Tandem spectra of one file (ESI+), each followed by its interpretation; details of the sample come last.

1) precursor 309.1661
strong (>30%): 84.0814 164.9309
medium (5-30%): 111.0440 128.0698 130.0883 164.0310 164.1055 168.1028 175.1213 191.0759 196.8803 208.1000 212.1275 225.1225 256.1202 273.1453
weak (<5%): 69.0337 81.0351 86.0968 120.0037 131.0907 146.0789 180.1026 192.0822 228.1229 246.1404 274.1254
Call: Composition C12H25N2O7+; not identified further. This scan alone may not settle the call. Much of the strong signal is not assigned to this ion. It comes off at 13 s.

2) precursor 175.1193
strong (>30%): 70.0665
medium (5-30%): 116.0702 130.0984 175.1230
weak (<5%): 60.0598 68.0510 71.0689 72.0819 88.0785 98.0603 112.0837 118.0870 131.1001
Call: Likely Arginine, NC(N)=NCCCC(N)C(=O)O (C6H14N4O2, [M+H]+). It comes off at 14 s.

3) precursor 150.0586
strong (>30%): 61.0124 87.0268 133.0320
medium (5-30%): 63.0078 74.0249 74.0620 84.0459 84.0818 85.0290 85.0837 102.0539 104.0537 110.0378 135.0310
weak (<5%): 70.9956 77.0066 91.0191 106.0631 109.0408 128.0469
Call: Neutral losses: NH3 to 133.0320, CH2O2 to 104.0537. No formula scored well. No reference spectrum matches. It comes off at 19 s.

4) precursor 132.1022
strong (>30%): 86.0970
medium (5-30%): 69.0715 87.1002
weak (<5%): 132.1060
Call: Tentatively Leucine, CC(C)CC(N)C(=O)O or a related isomer (C6H13NO2, [M+H]+). Class: Carboxylic acids and derivatives. Confidence 0.56. It comes off at 24 s.
Peak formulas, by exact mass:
  86.0970 C5H12N+ (CH2O2 lost)
Ranked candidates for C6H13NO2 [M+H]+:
  Leucine, CC(C)CC(N)C(=O)O, p=56%
  Isoleucine, CCC(C)C(N)C(=O)O, p=8%
  none of these, p=36%

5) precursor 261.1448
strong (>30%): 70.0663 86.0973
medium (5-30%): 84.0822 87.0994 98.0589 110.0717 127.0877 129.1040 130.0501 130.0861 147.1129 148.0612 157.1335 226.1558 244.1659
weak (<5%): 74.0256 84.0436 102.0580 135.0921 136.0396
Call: Ion C11H21N2O5+, likely [M+H]+ of C11H20N2O5; structure open. Class: Carboxylic acids and derivatives. This scan alone may not settle the call. Confidence 0.92. It comes off at 28 s.
Peak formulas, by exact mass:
  157.1335 C8H17N2O+ (C3H4O4 lost)
  148.0612 C5H10NO4+ (C6H11NO lost)
  147.1129 C6H15N2O2+ (C5H6O3 lost)
  136.0396 C7H6NO2+ (C4H15NO3 lost)
  130.0861 C6H12NO2+ (C5H9NO3 lost)
  130.0501 C5H8NO3+ (C6H13NO2 lost)
  127.0877 C6H11N2O+ (C5H10O4 lost)
  86.0973 C5H12N+ (C6H9NO5 lost)
  70.0663 C4H8N+ (C7H13NO5 lost)
Ranked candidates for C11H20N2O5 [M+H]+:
  Leu-Glu, CC(C)CC(N)C(=O)NC(CCC(=O)O)C(=O)O, p=7%
  Isoleucylglutamate, CCC(C)C(N)C(=O)NC(CCC(=O)O)C(=O)O, p=3%
  none of these, p=90%

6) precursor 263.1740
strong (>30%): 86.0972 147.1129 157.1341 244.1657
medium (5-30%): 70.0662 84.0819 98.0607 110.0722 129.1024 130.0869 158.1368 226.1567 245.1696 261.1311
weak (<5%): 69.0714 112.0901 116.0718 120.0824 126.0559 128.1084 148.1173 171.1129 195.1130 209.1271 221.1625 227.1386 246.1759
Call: Low-mass fragments fit 157.1341 C8H17N2O+, 147.1129 C6H15N2O2+, 130.0869 C6H12NO2+, 129.1024 C6H13N2O+, 98.0607 C5H8NO+, 86.0972 C5H12N+. No formula scored well. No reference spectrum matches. It comes off at 32 s.

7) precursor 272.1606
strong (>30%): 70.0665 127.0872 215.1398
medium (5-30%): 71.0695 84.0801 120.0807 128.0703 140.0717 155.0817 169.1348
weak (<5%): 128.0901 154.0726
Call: Composition C12H22N3O4+; not identified further. Class: Polypeptides. Confidence 1.00. It comes off at 36 s.
Peak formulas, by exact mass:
  215.1398 C10H19N2O3+ (C2H3NO lost)
  169.1348 C9H17N2O+ (C3H5NO3 lost)
  155.0817 C7H11N2O2+ (C5H11NO2 lost)
  140.0717 C7H10NO2+ (C5H12N2O2 lost)
  128.0703 C6H10NO2+ (C6H12N2O2 lost)
  127.0872 C6H11N2O+ (C6H11NO3 lost)
  120.0807 C8H10N+ (C4H12N2O4 lost)
  84.0801 C5H10N+ (C7H12N2O4 lost)

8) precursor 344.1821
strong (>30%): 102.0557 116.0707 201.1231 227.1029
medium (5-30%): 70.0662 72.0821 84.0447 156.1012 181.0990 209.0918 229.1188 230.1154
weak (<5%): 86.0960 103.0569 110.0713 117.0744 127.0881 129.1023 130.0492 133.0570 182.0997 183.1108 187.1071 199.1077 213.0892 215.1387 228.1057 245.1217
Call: Tentatively Glu-Val-Pro, CC(C)C(NC(=O)C(N)CCC(=O)O)C(=O)N1CCCC1C(=O)O or a related isomer (C15H25N3O6, [M+H]+). Class: Carboxylic acids and derivatives. Confidence 0.57. It comes off at 42 s.
Peak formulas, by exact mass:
  229.1188 C10H17N2O4+ (C5H9NO2 lost)
  227.1029 C10H15N2O4+ (C5H11NO2 lost)
  209.0918 C10H13N2O3+ (C5H13NO3 lost)
  201.1231 C9H17N2O3+ (C6H9NO3 lost)
  116.0707 C5H10NO2+
  102.0557 C4H8NO2+
  84.0447 C4H6NO+
  70.0662 C4H8N+
Ranked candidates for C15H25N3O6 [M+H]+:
  Glu-Val-Pro, CC(C)C(NC(=O)C(N)CCC(=O)O)C(=O)N1CCCC1C(=O)O, p=57%
  none of these, p=43%

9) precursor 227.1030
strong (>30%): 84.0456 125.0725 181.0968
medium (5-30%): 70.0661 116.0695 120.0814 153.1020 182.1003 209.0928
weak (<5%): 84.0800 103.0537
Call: Tentatively Cyclo(Pro-Glu), O=C(O)CCC1NC(=O)C2CCCN2C1=O or a related isomer (C10H14N2O4, [M+H]+). Class: Carboxylic acids and derivatives. This scan alone may not settle the call. Confidence 0.58. It comes off at 42 s.
Peak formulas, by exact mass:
  209.0928 C10H13N2O3+ (H2O lost)
  181.0968 C9H13N2O2+ (CH2O2 lost)
  153.1020 C8H13N2O+ (C2H2O3 lost)
  120.0814 C8H10N+ (C2H5NO4 lost)
  84.0800 C5H10N+ (C5H5NO4 lost)
  84.0456 C4H6NO+ (C6H9NO3 lost)
  70.0661 C4H8N+ (C6H7NO4 lost)
Ranked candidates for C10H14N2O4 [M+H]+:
  Cyclo(Pro-Glu), O=C(O)CCC1NC(=O)C2CCCN2C1=O, p=58%
  CC(C(=O)O)N1CC(=O)N2CCCC2C1=O, p=4%
  none of these, p=38%

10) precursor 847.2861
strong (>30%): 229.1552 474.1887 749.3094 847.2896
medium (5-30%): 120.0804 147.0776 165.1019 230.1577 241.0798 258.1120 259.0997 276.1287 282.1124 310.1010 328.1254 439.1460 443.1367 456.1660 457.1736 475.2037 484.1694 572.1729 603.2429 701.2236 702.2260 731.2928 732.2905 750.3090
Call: Ion C32H48N8O17P+, likely [M+H]+ of C32H47N8O17P; structure open. This scan alone may not settle the call. Confidence 0.74. It comes off at 52 s.
Peak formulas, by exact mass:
  847.2896 C32H48N8O17P+ precursor
  147.0776 C5H11N2O3+
  120.0804 C8H10N+
Ranked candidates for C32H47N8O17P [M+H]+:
  NC(=O)CCC(NC(=O)C(CCC(=O)O)NC(=O)C(CCC(=O)O)NC(=O)C(COP(=O)(O)O)NC(=O)C(CCC(N)=O)NC(=O)C(N)Cc1ccccc1)C(=O)O (in silico), p=10%
  none of these, p=90%

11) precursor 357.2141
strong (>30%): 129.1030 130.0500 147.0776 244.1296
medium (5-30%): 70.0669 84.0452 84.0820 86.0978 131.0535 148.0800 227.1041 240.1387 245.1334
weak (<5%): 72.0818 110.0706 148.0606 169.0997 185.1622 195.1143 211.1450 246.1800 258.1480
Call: Tentatively Ile-Pro-Gln, CCC(C)C(N)C(=O)N1CCCC1C(=O)NC(CCC(N)=O)C(=O)O or a related isomer (C16H28N4O5, [M+H]+). Confidence 0.53. It comes off at 54 s.
Peak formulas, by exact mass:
  244.1296 C10H18N3O4+ (C6H11NO lost)
  227.1041 C10H15N2O4+ (C6H14N2O lost)
  211.1450 C11H19N2O2+ (C5H10N2O3 lost)
  195.1143 C10H15N2O2+ (C6H14N2O3 lost)
  148.0606 C5H10NO4+
  147.0776 C5H11N2O3+
  130.0500 C5H8NO3+
  129.1030 C6H13N2O+
  110.0706 C5H8N3+
  84.0452 C4H6NO+
  72.0818 C4H10N+
Ranked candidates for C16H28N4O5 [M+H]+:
  Ile-Pro-Gln, CCC(C)C(N)C(=O)N1CCCC1C(=O)NC(CCC(N)=O)C(=O)O, p=38%
  Leu-Pro-Gln, CC(C)CC(N)C(=O)N1CCCC1C(=O)NC(CCC(N)=O)C(=O)O, p=20%
  none of these, p=42%

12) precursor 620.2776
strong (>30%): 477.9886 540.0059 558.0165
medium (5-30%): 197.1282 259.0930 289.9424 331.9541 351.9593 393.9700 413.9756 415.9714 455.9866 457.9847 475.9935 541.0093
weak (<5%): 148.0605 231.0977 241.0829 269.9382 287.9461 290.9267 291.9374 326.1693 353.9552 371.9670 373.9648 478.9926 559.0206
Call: Composition C25H42N5O13+; not identified further. This scan alone may not settle the call. Much of the strong signal is not assigned to this ion. It comes off at 57 s.

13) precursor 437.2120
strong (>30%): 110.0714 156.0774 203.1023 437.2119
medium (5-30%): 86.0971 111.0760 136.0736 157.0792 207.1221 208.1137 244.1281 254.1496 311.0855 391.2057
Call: Low-mass fragments fit 156.0774 C6H10N3O2+, 110.0714 C5H8N3+, 86.0971 C5H12N+. No formula scored well. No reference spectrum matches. It comes off at 58 s.

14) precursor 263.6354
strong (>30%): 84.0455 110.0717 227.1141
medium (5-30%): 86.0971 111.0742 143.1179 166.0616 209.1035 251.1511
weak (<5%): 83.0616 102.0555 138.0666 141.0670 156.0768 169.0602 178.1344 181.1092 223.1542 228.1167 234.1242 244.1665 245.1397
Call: No formula scored well. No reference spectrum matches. It comes off at 61 s.

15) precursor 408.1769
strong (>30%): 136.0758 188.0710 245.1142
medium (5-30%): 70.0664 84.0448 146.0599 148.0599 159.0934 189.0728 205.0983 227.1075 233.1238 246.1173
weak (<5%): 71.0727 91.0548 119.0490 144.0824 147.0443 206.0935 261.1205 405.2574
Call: Tentatively Tyr-Pro-Glu, NC(Cc1ccc(O)cc1)C(=O)N1CCCC1C(=O)NC(CCC(=O)O)C(=O)O or a related isomer (C19H25N3O7, [M+H]+). Confidence 0.51. It comes off at 66 s.
Peak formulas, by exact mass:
  245.1142 C10H17N2O5+ (C9H9NO2 lost)
  227.1075 C15H15O2+ (C4H11N3O5 lost)
  205.0983 C11H13N2O2+
  188.0710 C11H10NO2+
  148.0599 C5H10NO4+
  146.0599 C9H8NO+
  136.0758 C8H10NO+
  91.0548 C7H7+
  84.0448 C4H6NO+
Ranked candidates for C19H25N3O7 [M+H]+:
  Tyr-Pro-Glu, NC(Cc1ccc(O)cc1)C(=O)N1CCCC1C(=O)NC(CCC(=O)O)C(=O)O, p=41%
  none of these, p=59%

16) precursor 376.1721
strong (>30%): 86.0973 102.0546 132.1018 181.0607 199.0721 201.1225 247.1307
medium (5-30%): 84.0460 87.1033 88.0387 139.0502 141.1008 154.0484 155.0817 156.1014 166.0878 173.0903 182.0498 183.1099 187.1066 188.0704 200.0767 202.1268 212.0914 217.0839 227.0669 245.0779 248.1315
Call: Tentatively Glu-Asp-Leu, CC(C)CC(NC(=O)C(CC(=O)O)NC(=O)C(N)CCC(=O)O)C(=O)O or a related isomer (C15H25N3O8, [M+H]+). Class: Polypeptides. Confidence 0.50. It comes off at 71 s.
Peak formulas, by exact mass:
  245.0779 C9H13N2O6+ (C6H13NO2 lost)
  227.0669 C9H11N2O5+ (C6H15NO3 lost)
  212.0914 C10H14NO4+ (C5H12N2O4 lost)
  199.0721 C8H11N2O4+ (C7H15NO4 lost)
  188.0704 C11H10NO2+ (C4H16N2O6 lost)
  181.0607 C8H9N2O3+ (C7H17NO5 lost)
  156.1014 C8H14NO2+
  155.0817 C7H11N2O2+
  139.0502 C6H7N2O2+
  132.1018 C6H14NO2+
  102.0546 C4H8NO2+
  88.0387 C3H6NO2+
  86.0973 C5H12N+
Ranked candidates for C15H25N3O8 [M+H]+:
  Glu-Asp-Leu, CC(C)CC(NC(=O)C(CC(=O)O)NC(=O)C(N)CCC(=O)O)C(=O)O, p=18%
  Glu-Asp-Ile, CCC(C)C(NC(=O)C(CC(=O)O)NC(=O)C(N)CCC(=O)O)C(=O)O, p=8%
  none of these, p=74%

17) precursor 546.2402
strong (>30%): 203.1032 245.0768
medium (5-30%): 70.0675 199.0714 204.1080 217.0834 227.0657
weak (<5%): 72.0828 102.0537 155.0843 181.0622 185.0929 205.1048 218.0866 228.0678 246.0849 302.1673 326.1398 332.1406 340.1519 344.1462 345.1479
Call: Ion C22H36N5O11+, likely [M+H]+ of C22H35N5O11; structure open. Confidence 0.88. It comes off at 74 s.
Peak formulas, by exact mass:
  246.0849 C7H12N5O5+
  245.0768 C9H13N2O6+
  227.0657 C7H9N5O4+•
  217.0834 C8H13N2O5+
  203.1032 C8H15N2O4+
  199.0714 C8H11N2O4+
Ranked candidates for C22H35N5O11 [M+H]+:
  CC(C)C(NC(=O)C(CCC(=O)O)NC(=O)C(N)CC(=O)O)C(=O)N1CCCC1C(=O)NC(CO)C(=O)O (in silico), p=13%
  CC(C)C(NC(=O)C(CC(=O)O)NC(=O)C(N)CCC(=O)O)C(=O)N1CCCC1C(=O)NC(CO)C(=O)O (in silico), p=4%
  none of these, p=83%

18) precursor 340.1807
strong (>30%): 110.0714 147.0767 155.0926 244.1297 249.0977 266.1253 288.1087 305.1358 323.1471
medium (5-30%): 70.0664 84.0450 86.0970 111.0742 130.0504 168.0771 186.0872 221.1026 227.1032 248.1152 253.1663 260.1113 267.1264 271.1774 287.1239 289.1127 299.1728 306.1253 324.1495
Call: Low-mass fragments fit 168.0771 C7H10N3O2+, 155.0926 C6H11N4O+, 130.0504 C5H8NO3+, 110.0714 C5H8N3+, 86.0970 C5H12N+, 84.0450 C4H6NO+. No formula scored well. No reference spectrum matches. It comes off at 97 s.

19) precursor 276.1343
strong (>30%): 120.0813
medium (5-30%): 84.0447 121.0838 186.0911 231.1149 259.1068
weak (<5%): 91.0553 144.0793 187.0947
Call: Tentatively Cyclo(S-Phe-S-Gln), NC(=O)CCC1NC(=O)C(Cc2ccccc2)NC1=O or a related isomer (C14H17N3O3, [M+H]+). Class: Carboxylic acids and derivatives. Confidence 0.66. It comes off at 104 s.
Peak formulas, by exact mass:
  186.0911 C12H12NO+ (C2H6N2O2 lost)
  120.0813 C8H10N+ (C6H8N2O3 lost)
  84.0447 C4H6NO+ (C10H12N2O2 lost)
Ranked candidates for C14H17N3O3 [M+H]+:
  Cyclo(S-Phe-S-Gln), NC(=O)CCC1NC(=O)C(Cc2ccccc2)NC1=O, p=66%
  none of these, p=34%

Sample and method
Organism or sample type: Escherichia coli
Acquired on: impact HD
Sample: strain: BL21; extract: methanol-water (4:1)
Project: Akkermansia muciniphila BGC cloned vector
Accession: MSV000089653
